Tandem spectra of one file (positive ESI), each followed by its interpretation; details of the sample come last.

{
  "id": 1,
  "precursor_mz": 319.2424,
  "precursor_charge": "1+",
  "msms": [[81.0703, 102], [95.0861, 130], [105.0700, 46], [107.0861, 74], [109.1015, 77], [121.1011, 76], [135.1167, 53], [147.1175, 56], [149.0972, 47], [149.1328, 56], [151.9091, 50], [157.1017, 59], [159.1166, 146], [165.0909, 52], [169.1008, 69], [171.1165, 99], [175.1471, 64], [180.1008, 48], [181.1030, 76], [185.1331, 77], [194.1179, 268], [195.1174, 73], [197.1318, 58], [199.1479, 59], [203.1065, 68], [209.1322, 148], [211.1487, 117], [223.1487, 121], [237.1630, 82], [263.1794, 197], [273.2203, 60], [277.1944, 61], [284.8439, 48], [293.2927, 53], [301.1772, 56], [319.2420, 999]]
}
Mass differences fit C4H8 to 263.1794. Best ion formula, uncertain: C24H31+. This scan alone may not settle the call. RT = 269 s

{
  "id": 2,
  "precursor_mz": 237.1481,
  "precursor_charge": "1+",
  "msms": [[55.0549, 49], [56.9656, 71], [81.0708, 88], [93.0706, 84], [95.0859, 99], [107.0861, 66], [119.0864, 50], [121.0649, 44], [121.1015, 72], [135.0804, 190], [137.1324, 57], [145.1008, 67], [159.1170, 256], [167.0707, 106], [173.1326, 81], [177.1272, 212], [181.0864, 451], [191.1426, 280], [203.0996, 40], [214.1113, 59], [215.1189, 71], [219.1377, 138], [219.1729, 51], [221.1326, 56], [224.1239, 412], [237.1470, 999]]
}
Mass differences fit H2O to 219.1377, CH2O2 to 191.1426, C4H8 to 181.0864, C2H4O2 to 177.1272. Low-mass fragments fit 159.1170 C12H15+, 135.0804 C9H11O+, 95.0859 C7H11+. RT = 263 s

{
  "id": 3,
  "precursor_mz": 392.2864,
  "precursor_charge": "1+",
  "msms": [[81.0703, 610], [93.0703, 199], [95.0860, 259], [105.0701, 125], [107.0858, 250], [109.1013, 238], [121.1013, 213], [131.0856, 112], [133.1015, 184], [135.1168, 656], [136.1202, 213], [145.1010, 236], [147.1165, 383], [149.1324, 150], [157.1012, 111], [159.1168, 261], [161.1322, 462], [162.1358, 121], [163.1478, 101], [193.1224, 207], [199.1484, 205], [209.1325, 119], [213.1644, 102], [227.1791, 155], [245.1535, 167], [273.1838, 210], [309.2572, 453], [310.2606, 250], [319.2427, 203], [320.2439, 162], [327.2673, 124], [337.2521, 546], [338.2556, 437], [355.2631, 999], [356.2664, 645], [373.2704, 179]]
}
Mass differences fit 2 H2O to 356.2664, 3 H2O to 338.2556. Likely 12-Ketolithocholic acid, CC(CCC(=O)O)C1CCC2C3CCC4CC(O)CCC4(C)C3CC(=O)C12C or a close isomer (C24H38O4, [M+H]+). Class: Steroids and steroid derivatives. The selected precursor is its M+1 isotope peak. RT = 262 s

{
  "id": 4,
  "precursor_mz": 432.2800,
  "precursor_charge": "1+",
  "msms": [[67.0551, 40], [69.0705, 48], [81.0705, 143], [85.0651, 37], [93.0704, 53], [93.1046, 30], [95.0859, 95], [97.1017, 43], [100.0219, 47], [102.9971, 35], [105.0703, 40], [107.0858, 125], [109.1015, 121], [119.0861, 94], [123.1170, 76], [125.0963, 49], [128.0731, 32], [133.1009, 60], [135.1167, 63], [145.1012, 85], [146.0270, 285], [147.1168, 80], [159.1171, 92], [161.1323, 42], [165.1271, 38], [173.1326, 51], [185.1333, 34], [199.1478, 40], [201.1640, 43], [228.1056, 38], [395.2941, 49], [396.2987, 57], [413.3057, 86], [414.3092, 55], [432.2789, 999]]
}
C24H40NaO5+; most likely C24H40O5 as [M+Na]+. No structure assigned. The selected precursor is its M+1 isotope peak. RT = 263 s

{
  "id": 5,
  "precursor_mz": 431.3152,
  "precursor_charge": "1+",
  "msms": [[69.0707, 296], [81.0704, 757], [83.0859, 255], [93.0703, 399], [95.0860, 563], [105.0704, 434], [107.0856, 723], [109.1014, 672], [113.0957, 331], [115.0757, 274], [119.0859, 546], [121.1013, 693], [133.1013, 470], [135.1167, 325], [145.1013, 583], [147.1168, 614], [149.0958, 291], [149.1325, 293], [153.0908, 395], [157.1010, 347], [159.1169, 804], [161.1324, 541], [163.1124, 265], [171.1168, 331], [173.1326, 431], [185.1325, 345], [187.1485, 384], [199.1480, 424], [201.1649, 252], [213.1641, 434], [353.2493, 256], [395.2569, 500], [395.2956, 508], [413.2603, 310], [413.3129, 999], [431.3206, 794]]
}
Mass differences fit 2 H2O to 395.2956. Composition C27H43O4+; not identified further. Class: Steroids and steroid derivatives. RT = 267 s

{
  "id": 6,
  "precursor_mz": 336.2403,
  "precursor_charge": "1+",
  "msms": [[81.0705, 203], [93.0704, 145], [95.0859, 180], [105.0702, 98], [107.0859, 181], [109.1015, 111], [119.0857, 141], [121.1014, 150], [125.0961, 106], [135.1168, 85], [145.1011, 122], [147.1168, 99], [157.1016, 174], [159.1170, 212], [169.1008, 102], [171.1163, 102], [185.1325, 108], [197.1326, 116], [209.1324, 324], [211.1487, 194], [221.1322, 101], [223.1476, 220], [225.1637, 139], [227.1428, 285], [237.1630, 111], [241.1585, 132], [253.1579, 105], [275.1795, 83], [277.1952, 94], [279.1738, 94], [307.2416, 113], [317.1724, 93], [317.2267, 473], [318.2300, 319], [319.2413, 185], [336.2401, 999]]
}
Mass differences fit H2O to 318.2300. Composition C24H31O+; not identified further. The selected precursor is its M+1 isotope peak. RT = 258 s

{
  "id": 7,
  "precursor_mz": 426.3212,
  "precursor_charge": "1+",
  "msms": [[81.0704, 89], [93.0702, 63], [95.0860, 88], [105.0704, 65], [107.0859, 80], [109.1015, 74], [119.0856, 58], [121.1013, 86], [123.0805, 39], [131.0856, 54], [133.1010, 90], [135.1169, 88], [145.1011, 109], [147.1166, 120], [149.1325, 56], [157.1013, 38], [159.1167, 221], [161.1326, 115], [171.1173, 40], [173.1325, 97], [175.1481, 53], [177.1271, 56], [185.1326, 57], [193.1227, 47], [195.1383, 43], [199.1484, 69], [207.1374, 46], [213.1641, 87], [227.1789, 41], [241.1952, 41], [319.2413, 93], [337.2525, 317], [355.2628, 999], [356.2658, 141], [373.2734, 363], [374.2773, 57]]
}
Likely Muricholic acid, CC(CCC(=O)O)C1CCC2C3C(O)C(O)C4CC(O)CCC4(C)C3CCC12C (C24H40O5, [M+NH4]+). RT = 273 s.
Chance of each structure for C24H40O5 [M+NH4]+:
  Muricholic acid, CC(CCC(=O)O)C1CCC2C3C(O)C(O)C4CC(O)CCC4(C)C3CCC12C, p=0.73
  CC(CCC(=O)O)C1CCC2C3C(O)CC4CC(O)CCC4(C)C3C(O)CC12C, p=0.05
  other, p=0.22

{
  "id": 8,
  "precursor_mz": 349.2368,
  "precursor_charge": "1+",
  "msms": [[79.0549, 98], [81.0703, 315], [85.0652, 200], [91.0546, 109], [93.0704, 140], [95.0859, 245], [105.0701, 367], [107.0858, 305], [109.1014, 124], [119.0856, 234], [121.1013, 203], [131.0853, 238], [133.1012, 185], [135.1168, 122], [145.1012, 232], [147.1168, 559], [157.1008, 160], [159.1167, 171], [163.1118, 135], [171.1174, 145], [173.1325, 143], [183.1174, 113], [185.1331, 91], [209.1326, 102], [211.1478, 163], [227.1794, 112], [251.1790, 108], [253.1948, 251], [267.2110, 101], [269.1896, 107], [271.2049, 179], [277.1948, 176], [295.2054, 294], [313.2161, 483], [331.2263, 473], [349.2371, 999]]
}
Mass differences fit H2O to 331.2263, 2 H2O to 313.2161, 3 H2O to 295.2054. Tentatively Alfadolone, CC12CC(=O)C3C(CCC4CC(O)CCC43C)C1CCC2C(=O)CO or a related isomer (C21H32O4, [M+H]+). RT = 255 s.
Chance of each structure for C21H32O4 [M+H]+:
  Alfadolone, CC12CC(=O)C3C(CCC4CC(O)CCC43C)C1CCC2C(=O)CO, p=0.23
  CC(=O)C1(O)CCC2C3CCC4CC(O)CCC4(C)C3C(=O)CC21C, p=0.20
  CC(=O)C1CCC2C3CCC4CC(O)C(O)CC4(C)C3C(=O)CC12C, p=0.07
  other, p=0.50

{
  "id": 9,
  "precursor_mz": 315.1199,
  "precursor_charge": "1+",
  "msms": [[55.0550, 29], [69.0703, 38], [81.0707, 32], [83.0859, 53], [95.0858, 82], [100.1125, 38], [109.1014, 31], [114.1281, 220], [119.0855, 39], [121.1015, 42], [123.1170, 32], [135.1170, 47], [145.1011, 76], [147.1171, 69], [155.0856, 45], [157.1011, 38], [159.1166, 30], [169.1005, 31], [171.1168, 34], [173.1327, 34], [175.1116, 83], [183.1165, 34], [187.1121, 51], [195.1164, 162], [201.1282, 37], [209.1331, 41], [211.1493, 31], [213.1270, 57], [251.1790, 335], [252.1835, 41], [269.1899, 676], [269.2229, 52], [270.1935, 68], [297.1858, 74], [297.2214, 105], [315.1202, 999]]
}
Best ion formula, uncertain: C16H20NaO5+. This ion alone may not settle the call. RT = 265 s

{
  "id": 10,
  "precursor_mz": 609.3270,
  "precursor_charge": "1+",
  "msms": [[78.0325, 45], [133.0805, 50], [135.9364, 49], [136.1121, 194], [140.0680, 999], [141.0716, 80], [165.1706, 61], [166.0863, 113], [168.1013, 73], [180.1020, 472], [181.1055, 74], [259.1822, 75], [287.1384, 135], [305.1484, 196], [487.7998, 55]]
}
C33H45N4O7+; most likely C33H44N4O7 as [M+H]+. No structure assigned. Class: Tetrapyrroles and derivatives. This scan alone may not settle the call. RT = 266 s.
Chance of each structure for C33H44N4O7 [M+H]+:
  CCC1=C(C)C(Cc2[nH]c(Cc3[nH]c(CC4NC(=O)C(C)=C4CCO)c(C)c3CCC(=O)O)c(CCC(=O)O)c2C)NC1=O, p=0.22
  CC=C1C(=O)NC(Cc2[nH]c(Cc3[nH]c(=CC4NC(=O)C(C)C4CC)c(=CO)c3CCC(=O)O)c(CCC(=O)O)c2C)C1C, p=0.03
  CCC1C(=O)NC(Cc2[nH]c(Cc3[nH]c(C=C4NC(=O)C(C)C4CC)c(C)c3CCC(=O)O)c(CCC(=O)O)c2C)C1=CO, p=0.03
  other, p=0.72

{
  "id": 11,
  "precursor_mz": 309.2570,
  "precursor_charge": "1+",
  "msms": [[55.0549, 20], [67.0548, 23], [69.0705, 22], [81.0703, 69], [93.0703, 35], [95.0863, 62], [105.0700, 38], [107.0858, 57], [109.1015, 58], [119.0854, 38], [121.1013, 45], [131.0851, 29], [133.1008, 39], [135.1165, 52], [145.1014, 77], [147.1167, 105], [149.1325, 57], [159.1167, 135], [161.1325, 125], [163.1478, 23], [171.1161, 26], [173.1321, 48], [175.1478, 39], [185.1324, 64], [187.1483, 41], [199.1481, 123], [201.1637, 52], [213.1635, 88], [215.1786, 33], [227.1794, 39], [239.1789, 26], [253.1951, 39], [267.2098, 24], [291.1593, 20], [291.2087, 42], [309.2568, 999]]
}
Mass differences fit C3H6 to 267.2098, C4H8 to 253.1951. Best ion formula, uncertain: C23H33+. This spectrum alone may not be enough to confirm it. RT = 271 s

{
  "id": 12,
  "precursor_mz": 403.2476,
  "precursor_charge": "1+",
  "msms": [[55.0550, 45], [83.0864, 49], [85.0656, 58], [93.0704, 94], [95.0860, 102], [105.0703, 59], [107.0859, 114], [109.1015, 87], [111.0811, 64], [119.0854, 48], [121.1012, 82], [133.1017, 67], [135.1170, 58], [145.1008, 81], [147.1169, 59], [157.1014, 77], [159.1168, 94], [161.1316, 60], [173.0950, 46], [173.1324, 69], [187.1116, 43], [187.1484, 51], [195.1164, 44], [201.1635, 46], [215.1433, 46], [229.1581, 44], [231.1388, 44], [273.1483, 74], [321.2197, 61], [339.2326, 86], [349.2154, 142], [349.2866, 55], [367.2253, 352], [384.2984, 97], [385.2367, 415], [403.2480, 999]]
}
Mass differences fit H2O to 385.2367, CH2O2 + H2O to 339.2326. C24H35O5+; most likely C24H34O5 as [M+H]+. No structure assigned. Class: Steroids and steroid derivatives. RT = 260 s.
Chance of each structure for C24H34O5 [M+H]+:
  3,12,15-Trioxo-5beta-cholan-24-oic Acid, CC(CCC(=O)O)C1CC(=O)C2C3CCC4CC(=O)CCC4(C)C3CC(=O)C12C, p=0.06
  Gamabufotalin, CC12CCC(O)CC1CCC1C2C(O)CC2(C)C(c3ccc(=O)oc3)CCC12O, p=0.05
  Dehydrocholic acid, CC(CCC(=O)O)C1CCC2C3C(=O)CC4CC(=O)CCC4(C)C3CC(=O)C12C, p=0.05
  CC(CCC(=O)O)C1CCC2C3CC(=O)C4CC(=O)CCC4(C)C3CC(=O)C12C, p=0.04
  Bufogenin B, CC12CCC(O)CC1CCC1C2CCC2(C)C(c3ccc(=O)oc3)C(O)CC12O, p=0.04
  other, p=0.76

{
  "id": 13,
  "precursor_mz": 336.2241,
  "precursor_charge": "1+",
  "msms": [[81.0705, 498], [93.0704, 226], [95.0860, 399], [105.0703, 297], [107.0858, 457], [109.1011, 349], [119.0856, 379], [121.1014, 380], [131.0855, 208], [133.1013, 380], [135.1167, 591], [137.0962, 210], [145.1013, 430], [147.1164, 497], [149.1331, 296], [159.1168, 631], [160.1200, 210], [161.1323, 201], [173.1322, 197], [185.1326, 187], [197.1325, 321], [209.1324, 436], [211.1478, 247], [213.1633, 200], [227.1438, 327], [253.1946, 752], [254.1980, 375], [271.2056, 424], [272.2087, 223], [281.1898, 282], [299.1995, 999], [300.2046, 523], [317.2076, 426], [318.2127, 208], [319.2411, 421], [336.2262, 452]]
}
Mass differences fit 2 H2O to 300.2046, CH2O2 + H2O to 272.2087. C20H31O4+; most likely C20H30O4 as [M+H]+. No structure assigned. The selected precursor is its M+1 isotope peak. RT = 261 s

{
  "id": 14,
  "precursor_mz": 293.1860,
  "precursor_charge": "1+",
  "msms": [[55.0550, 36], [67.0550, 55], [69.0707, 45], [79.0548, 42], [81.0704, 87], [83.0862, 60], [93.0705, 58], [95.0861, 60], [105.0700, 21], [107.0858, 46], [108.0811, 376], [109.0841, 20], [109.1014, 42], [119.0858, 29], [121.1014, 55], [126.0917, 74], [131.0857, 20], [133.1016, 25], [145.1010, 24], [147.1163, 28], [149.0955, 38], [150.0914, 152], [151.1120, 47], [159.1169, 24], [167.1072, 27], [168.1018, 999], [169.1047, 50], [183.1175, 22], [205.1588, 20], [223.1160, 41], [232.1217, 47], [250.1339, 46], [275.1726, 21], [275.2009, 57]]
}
Composition C16H25N2O3+; not identified further. This scan alone may not settle the call. RT = 257 s

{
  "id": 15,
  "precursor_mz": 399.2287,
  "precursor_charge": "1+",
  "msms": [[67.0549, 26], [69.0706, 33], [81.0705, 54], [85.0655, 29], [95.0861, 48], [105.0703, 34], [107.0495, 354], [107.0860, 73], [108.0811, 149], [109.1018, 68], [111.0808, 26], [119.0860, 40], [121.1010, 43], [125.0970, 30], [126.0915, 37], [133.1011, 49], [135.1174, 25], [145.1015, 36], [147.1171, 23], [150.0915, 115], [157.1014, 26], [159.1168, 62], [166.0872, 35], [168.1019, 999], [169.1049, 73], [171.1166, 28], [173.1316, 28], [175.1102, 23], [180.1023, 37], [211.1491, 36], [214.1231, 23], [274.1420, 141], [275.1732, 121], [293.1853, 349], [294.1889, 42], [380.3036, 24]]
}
C23H31N2O4+; most likely C23H30N2O4 as [M+H]+. No structure assigned. RT = 258 s

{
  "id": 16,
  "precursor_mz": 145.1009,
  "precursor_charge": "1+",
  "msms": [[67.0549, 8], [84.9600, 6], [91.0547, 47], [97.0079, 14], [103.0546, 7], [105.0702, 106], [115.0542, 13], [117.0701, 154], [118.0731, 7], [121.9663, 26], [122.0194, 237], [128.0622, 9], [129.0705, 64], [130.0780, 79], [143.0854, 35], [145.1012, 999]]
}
Mass differences fit C2H4 to 117.0701. Composition C11H13+; not identified further. RT = 272 s.
Chance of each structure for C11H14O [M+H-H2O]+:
  4-methyl-1,2,3,4-tetrahydronaphthalen-1-ol, CC1CCC(O)c2ccccc21, p=0.04
  1-methyl-3,4-dihydro-2H-naphthalen-1-ol, CC1(O)CCCc2ccccc21, p=0.04
  2,2-dimethyl-1,3-dihydroinden-1-ol, CC1(C)Cc2ccccc2C1O, p=0.03
  other, p=0.89

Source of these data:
Organism or sample type: Rattus norvegicus
Acquired on: Q Exactive
Strain: Sprague Dawley
Material: feces
Treatment: prebiotic diet (GOS and polydextrose)
Time: time point 3
Extract: methanol-water methanol-water (1:1)
Method: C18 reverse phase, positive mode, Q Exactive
Latitude and longitude as deposited: 42.06 N, 87.67 W
Sleep: ad libitum
Title: ONR Primary - Stool and Plasma
Accession: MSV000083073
